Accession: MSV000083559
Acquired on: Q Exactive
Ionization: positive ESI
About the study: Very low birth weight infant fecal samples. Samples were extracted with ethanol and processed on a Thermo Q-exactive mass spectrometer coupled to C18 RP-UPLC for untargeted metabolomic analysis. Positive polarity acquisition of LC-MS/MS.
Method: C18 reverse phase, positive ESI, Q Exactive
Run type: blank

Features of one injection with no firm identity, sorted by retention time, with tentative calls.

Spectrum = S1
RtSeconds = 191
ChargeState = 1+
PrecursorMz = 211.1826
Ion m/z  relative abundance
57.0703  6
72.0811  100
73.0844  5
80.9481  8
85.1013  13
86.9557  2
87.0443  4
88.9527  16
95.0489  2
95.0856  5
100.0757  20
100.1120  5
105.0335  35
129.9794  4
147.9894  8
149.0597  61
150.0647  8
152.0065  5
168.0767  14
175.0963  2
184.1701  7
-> Tentative composition C12H23N2O+.
Candidates for C12H24N2O2 [M+H-H2O]+, with the chance of each: 0.20 Falintolol, CC(=NOCC(O)CNC(C)(C)C)C1CC1 | 0.80 something else

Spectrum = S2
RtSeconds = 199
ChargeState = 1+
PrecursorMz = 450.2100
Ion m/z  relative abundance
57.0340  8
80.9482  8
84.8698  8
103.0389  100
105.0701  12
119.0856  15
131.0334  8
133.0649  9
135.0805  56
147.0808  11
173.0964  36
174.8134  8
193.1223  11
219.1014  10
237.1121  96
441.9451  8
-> Fragments with one fitting formula: 119.0856 C9H11+, 105.0701 C8H9+, 103.0389 C4H7O3+, 57.0340 C3H5O+. Formula candidates: C23H32NO8+ 0.16; C21H33NNaO8+ 0.12. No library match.

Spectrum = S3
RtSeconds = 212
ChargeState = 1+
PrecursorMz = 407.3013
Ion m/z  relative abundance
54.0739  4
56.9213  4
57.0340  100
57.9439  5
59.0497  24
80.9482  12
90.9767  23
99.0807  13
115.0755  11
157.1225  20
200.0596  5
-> Tentatively C=CCOCC(C)OCC(C)OCC(C)OCC(C)OCC(C)OCC(C)O (C21H42O7, [M+H]+). Likely class: Organooxygen compounds.
Candidates for C21H42O7 [M+H]+, with the chance of each: 0.51 C=CCOCC(C)OCC(C)OCC(C)OCC(C)OCC(C)OCC(C)O | 0.49 something else
